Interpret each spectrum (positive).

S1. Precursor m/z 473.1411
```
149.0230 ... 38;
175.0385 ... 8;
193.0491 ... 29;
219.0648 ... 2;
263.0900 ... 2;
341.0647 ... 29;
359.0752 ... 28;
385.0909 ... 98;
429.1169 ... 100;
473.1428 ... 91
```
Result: [M+H]+ of C24H24O10; a weak lead is O=C1OCCOCCOC(=O)c2cccc(c2)C(=O)OCCOCCOC(=O)c2cccc1c2 or something close to it. Likely class: Carboxylic acids and derivatives. RT = 13.3 min.
Assigned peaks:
m/z 473.1428 C24H25O10+ (precursor)
m/z 429.1169 C22H21O9+ loss of C2H4O
m/z 385.0909 C20H17O8+ loss of C4H8O2
m/z 359.0752 C18H15O8+
m/z 341.0647 C18H13O7+
m/z 193.0491 C10H9O4+
m/z 175.0385 C10H7O3+
m/z 149.0230 C8H5O3+
Ranked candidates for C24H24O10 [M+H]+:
O=C1OCCOCCOC(=O)c2ccc(cc2)C(=O)OCCOCCOC(=O)c2ccc1cc2 (30%)
O=C1OCCOCCOC(=O)c2cccc(c2)C(=O)OCCOCCOC(=O)c2cccc1c2 (10%)
O=C1OCCOCCOC(=O)c2ccccc2C(=O)OCCOCCOC(=O)c2ccccc21 (5%)
something else (55%)

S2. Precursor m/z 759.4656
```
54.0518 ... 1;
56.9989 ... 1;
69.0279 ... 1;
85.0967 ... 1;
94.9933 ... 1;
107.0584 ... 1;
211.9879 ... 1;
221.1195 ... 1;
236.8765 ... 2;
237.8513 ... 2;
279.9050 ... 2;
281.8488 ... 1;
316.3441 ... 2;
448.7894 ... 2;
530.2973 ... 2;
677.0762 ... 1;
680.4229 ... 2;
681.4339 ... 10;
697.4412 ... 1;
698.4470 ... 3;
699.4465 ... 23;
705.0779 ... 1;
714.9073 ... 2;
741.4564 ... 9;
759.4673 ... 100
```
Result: Best ion formula, uncertain: C42H65N2O10+. The selected precursor is its M+2 isotope peak. RT = 13.4 min

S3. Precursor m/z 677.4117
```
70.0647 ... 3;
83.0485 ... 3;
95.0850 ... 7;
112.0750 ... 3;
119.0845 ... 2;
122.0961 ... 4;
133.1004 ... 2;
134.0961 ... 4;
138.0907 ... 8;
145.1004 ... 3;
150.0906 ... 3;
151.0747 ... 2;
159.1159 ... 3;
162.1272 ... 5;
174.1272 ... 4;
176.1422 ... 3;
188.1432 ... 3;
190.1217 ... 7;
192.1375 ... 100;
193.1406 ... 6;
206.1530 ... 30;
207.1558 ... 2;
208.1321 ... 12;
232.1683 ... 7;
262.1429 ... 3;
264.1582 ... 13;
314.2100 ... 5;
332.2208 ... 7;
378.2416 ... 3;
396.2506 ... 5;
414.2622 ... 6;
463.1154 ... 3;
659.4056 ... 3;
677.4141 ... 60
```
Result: Small ions: 138.0907 C8H12NO+, 95.0850 C7H11+. Candidate ion formulas, none certain: C40H57N2O7+ 0.17. RT = 13.5 min

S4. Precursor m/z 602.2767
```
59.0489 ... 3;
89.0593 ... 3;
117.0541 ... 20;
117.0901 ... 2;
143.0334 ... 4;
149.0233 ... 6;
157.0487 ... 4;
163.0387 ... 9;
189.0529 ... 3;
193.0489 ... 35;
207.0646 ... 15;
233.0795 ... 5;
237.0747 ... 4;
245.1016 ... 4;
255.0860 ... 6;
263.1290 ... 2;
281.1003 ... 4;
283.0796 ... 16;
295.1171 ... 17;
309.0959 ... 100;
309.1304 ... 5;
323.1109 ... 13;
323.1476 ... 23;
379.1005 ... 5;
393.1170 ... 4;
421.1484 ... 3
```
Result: Likely formula C28H40O13 ([M+NH4]+, ion C28H44NO13+). RT = 13.5 min.
Assigned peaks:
m/z 323.1476 C17H23O6+
m/z 323.1109 C16H19O7+
m/z 309.0959 C15H17O7+
m/z 295.1171 C15H19O6+
m/z 283.0796 C13H15O7+
m/z 255.0860 C12H15O6+
m/z 233.0795 C13H13O4+
m/z 207.0646 C11H11O4+
m/z 193.0489 C10H9O4+
m/z 163.0387 C9H7O3+
m/z 149.0233 C8H5O3+
m/z 117.0541 C5H9O3+

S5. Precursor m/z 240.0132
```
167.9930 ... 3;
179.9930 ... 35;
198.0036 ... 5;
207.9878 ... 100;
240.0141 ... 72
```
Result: [M+H]+ of C10H9NO2S2, probably methyl 2-(1,3-benzothiazol-2-ylsulfanyl)acetate, COC(=O)CSc1nc2ccccc2s1. Likely class: Benzothiazoles. RT = 13.5 min.
Assigned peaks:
m/z 240.0141 C10H10NO2S2+ (precursor)
m/z 207.9878 C9H6NOS2+ loss of CH4O
m/z 198.0036 C8H8NOS2+ loss of C2H2O
m/z 179.9930 C8H6NS2+ loss of C2H4O2
Ranked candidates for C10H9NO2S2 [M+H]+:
methyl 2-(1,3-benzothiazol-2-ylsulfanyl)acetate, COC(=O)CSc1nc2ccccc2s1 (80%)
something else (20%)

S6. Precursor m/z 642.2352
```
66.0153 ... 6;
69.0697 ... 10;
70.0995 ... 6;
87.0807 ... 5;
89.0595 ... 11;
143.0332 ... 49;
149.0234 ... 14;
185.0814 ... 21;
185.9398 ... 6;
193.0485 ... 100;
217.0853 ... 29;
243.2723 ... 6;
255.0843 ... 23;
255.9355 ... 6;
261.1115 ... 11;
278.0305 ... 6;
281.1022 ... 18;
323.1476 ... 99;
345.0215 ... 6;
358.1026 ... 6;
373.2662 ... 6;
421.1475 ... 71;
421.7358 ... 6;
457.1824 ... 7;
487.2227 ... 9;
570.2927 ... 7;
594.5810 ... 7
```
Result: Likely formula C29H36O15 ([M+NH4]+, ion C29H40NO15+). Likely class: Carboxylic acids and derivatives. RT = 13.6 min.
Assigned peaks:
m/z 421.1475 C21H25O9+
m/z 323.1476 C17H23O6+
m/z 261.1115 C15H17O4+
m/z 217.0853 C13H13O3+
m/z 193.0485 C10H9O4+
m/z 149.0234 C8H5O3+
m/z 143.0332 C6H7O4+
m/z 89.0595 C4H9O2+
m/z 87.0807 C5H11O+
m/z 69.0697 C5H9+

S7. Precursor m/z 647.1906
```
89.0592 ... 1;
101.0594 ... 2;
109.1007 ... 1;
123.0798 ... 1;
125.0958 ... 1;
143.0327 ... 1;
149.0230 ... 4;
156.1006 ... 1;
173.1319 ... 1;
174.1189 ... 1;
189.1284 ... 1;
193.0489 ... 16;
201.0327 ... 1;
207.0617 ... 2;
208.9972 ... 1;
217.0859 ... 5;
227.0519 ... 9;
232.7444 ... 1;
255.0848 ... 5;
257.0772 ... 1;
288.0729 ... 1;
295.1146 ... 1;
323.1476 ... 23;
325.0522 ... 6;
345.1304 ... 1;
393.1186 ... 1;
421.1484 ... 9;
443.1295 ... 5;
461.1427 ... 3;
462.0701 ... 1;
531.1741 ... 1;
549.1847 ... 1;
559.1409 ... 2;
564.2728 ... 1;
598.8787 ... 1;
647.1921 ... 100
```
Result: Likely formula C29H36O15 ([M+Na]+, ion C29H36NaO15+). RT = 13.6 min.
Assigned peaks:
m/z 647.1921 C29H36NaO15+ (precursor)
m/z 461.1427 C23H25O10+
m/z 443.1295 C21H24NaO9+
m/z 421.1484 C21H25O9+
m/z 345.1304 C17H22NaO6+
m/z 325.0522 C12H14NaO9+
m/z 323.1476 C17H23O6+
m/z 295.1146 C13H20NaO6+
m/z 255.0848 C12H15O6+
m/z 227.0519 C8H12NaO6+
m/z 217.0859 C13H13O3+
m/z 207.0617 C9H12NaO4+
m/z 193.0489 C10H9O4+
m/z 149.0230 C8H5O3+
m/z 125.0958 C8H13O+
m/z 109.1007 C8H13+
m/z 101.0594 C5H9O2+

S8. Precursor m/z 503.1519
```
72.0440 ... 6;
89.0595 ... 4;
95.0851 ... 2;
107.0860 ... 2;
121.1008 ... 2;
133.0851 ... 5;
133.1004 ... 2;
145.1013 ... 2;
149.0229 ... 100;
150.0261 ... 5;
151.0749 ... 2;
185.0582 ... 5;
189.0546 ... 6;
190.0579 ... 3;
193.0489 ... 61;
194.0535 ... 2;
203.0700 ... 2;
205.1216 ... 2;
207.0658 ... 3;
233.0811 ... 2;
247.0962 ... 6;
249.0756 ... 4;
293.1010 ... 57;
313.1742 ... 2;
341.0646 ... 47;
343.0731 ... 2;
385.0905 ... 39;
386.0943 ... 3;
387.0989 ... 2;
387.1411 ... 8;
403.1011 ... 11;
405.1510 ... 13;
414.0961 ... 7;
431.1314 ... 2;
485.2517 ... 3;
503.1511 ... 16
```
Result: Likely formula C25H26O11 ([M+H]+, ion C25H27O11+). RT = 13.7 min.
Assigned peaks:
m/z 503.1511 C25H27O11+ (precursor)
m/z 403.1011 C20H19O9+
m/z 385.0905 C20H17O8+
m/z 341.0646 C18H13O7+
m/z 293.1010 C15H17O6+
m/z 247.0962 C14H15O4+
m/z 193.0489 C10H9O4+
m/z 189.0546 C11H9O3+
m/z 185.0582 C12H9O2+
m/z 149.0229 C8H5O3+
m/z 133.0851 C6H13O3+
m/z 89.0595 C4H9O2+

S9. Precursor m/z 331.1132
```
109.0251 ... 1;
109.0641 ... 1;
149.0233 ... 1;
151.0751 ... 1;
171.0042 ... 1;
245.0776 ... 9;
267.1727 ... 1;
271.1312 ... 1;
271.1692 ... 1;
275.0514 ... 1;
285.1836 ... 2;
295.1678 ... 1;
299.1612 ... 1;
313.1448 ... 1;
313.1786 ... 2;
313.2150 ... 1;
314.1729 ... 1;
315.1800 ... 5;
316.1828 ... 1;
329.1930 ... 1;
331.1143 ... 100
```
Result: Likely formula C16H20O6 ([M+Na]+, ion C16H20NaO6+). RT = 13.8 min

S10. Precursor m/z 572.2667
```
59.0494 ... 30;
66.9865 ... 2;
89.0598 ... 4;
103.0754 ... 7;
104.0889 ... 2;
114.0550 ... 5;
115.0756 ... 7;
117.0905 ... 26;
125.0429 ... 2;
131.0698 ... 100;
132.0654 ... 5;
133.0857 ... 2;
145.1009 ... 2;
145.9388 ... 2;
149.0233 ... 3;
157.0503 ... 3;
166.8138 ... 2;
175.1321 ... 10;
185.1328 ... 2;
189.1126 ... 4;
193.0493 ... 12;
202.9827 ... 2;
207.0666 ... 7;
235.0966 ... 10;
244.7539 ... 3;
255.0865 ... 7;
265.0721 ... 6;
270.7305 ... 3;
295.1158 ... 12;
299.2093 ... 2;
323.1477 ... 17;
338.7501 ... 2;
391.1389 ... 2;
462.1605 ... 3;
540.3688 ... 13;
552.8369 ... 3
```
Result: Likely formula C27H38O12 ([M+NH4]+, ion C27H42NO12+). RT = 13.8 min.
Assigned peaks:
m/z 323.1477 C17H23O6+
m/z 295.1158 C15H19O6+
m/z 193.0493 C10H9O4+
m/z 175.1321 C9H19O3+
m/z 131.0698 C6H11O3+
m/z 117.0905 C6H13O2+
m/z 115.0756 C6H11O2+
m/z 103.0754 C5H11O2+
m/z 89.0598 C4H9O2+
m/z 59.0494 C3H7O+

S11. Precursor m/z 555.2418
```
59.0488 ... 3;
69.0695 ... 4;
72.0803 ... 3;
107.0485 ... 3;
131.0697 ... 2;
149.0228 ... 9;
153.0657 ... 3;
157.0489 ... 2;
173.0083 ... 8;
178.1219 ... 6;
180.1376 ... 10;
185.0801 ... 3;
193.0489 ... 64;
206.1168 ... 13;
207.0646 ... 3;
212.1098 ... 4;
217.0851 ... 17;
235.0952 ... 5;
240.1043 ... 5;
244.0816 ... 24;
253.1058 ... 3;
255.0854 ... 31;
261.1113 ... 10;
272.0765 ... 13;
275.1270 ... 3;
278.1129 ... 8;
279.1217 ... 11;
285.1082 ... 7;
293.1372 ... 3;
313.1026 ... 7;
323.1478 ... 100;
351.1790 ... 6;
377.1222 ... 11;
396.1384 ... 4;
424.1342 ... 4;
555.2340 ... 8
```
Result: Likely formula C27H38O12 ([M+H]+, ion C27H39O12+). This ion alone may not settle the call. RT = 13.8 min.
Assigned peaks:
m/z 377.1222 C19H21O8+
m/z 351.1790 C19H27O6+
m/z 323.1478 C17H23O6+
m/z 279.1217 C15H19O5+
m/z 261.1113 C15H17O4+
m/z 255.0854 C12H15O6+
m/z 235.0952 C13H15O4+
m/z 217.0851 C13H13O3+
m/z 193.0489 C10H9O4+
m/z 173.0083 C6H5O6+
m/z 149.0228 C8H5O3+

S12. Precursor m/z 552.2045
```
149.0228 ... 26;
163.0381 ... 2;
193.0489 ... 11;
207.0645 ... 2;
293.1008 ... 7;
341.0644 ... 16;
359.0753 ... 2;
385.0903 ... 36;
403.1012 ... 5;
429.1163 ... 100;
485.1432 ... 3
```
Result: Likely formula C26H30O12 ([M+NH4]+, ion C26H34NO12+). Some main peaks are unassigned, so the spectrum may be mixed. RT = 13.8 min

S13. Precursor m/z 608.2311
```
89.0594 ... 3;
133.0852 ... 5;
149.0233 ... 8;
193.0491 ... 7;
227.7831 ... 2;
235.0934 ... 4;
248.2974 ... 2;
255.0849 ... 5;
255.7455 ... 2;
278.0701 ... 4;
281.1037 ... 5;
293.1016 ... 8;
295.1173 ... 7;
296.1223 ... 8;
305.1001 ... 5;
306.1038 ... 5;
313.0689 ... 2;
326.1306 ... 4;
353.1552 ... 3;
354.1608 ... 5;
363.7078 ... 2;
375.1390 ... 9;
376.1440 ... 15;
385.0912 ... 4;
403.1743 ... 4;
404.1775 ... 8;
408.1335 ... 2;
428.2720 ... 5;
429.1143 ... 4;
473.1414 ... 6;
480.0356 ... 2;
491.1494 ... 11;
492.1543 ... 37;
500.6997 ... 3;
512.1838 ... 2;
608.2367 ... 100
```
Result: Small ions: 133.0852 C6H13O3+, 89.0594 C4H9O2+. RT = 13.9 min

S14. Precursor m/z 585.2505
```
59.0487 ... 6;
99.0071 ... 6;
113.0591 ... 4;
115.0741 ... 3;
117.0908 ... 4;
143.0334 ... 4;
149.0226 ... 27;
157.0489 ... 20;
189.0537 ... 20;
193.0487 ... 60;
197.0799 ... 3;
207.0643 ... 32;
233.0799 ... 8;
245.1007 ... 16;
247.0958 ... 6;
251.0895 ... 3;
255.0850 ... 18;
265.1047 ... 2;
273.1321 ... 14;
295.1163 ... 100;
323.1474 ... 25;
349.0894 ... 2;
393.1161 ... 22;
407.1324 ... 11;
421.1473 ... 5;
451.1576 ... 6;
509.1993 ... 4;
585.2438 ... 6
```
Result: Best ion formula, uncertain: C28H41O13+. This ion alone may not settle the call. RT = 14.0 min.
Assigned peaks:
m/z 509.1993 C25H33O11+ loss of C3H8O2
m/z 451.1576 C22H27O10+
m/z 421.1473 C21H25O9+
m/z 407.1324 C20H23O9+
m/z 393.1161 C19H21O9+
m/z 323.1474 C17H23O6+
m/z 295.1163 C15H19O6+
m/z 273.1321 C13H21O6+
m/z 255.0850 C12H15O6+
m/z 247.0958 C14H15O4+
m/z 245.1007 C11H17O6+
m/z 233.0799 C13H13O4+
m/z 207.0643 C11H11O4+
m/z 193.0487 C10H9O4+
m/z 189.0537 C11H9O3+
m/z 157.0489 C7H9O4+
m/z 149.0226 C8H5O3+
m/z 143.0334 C6H7O4+
m/z 117.0908 C6H13O2+
m/z 113.0591 C6H9O2+
m/z 99.0071 C4H3O3+
m/z 59.0487 C3H7O+

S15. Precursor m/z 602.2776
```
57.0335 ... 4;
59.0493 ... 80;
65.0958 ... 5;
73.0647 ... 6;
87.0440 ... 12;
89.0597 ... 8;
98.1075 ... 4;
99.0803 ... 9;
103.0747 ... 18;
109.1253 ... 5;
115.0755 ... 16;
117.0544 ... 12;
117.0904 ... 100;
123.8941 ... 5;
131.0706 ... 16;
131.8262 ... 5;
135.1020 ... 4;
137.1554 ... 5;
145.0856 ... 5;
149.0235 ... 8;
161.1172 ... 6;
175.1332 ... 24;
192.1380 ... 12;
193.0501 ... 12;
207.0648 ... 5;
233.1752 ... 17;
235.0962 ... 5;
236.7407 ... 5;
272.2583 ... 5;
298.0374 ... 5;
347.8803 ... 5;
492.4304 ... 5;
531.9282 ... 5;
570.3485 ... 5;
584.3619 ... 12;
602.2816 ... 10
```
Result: Best ion formula, uncertain: C28H44NO13+. RT = 14.0 min.
Assigned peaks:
m/z 602.2816 C28H44NO13+ (precursor)
m/z 272.2583 C16H34NO2+
m/z 235.0962 C13H15O4+
m/z 207.0648 C11H11O4+
m/z 192.1380 C12H18NO+
m/z 175.1332 C9H19O3+
m/z 161.1172 C8H17O3+
m/z 149.0235 C8H5O3+
m/z 145.0856 C7H13O3+
m/z 135.1020 C6H15O3+
m/z 131.0706 C6H11O3+
m/z 117.0904 C6H13O2+
m/z 117.0544 C5H9O3+
m/z 115.0755 C6H11O2+
m/z 103.0747 C5H11O2+
m/z 99.0803 C6H11O+
m/z 89.0597 C4H9O2+
m/z 87.0440 C4H7O2+
m/z 73.0647 C4H9O+
m/z 59.0493 C3H7O+
m/z 57.0335 C3H5O+

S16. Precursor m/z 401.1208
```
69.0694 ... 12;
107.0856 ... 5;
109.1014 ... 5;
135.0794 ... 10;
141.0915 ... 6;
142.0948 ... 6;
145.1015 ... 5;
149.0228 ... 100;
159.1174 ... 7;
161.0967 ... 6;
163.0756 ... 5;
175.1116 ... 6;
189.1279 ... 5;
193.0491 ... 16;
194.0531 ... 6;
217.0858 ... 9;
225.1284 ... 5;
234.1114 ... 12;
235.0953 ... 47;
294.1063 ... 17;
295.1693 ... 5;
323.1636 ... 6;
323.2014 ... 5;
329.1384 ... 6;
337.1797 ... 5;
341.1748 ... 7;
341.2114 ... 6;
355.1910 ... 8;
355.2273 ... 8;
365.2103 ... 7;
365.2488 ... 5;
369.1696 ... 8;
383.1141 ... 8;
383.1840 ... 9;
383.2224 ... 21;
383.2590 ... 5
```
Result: Likely formula C21H20O8 ([M+H]+, ion C21H21O8+). RT = 14.0 min.
Assigned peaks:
m/z 235.0953 C13H15O4+
m/z 217.0858 C13H13O3+
m/z 193.0491 C10H9O4+
m/z 175.1116 C12H15O+
m/z 163.0756 C10H11O2+
m/z 149.0228 C8H5O3+
m/z 145.1015 C11H13+
m/z 135.0794 C9H11O+
m/z 109.1014 C8H13+
m/z 107.0856 C8H11+
m/z 69.0694 C5H9+
Ranked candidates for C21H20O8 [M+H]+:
CC(C)(COC(=O)c1ccc(C(=O)O)cc1)COC(=O)c1ccc(C(=O)O)cc1 (10%)
CC(C)(COC(=O)c1ccccc1C(=O)O)COC(=O)c1ccccc1C(=O)O (4%)
something else (86%)

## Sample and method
Source given for the study: environmental samples
Mass spectrometer: LTQ Orbitrap Elite
Study design: Bulk seawater dissolved organic matter from a diatom bloom time series (SeaScape2019 Bloom 1+2) was profiled by non-targeted metabolomics. Samples were collected on successive days, with blanks and QC runs.
Preparation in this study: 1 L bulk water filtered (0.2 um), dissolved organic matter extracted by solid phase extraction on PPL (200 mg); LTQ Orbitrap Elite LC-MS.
Extract: solid phase extraction, PPL 200 mg
Material: bulk seawater dissolved organic matter
Data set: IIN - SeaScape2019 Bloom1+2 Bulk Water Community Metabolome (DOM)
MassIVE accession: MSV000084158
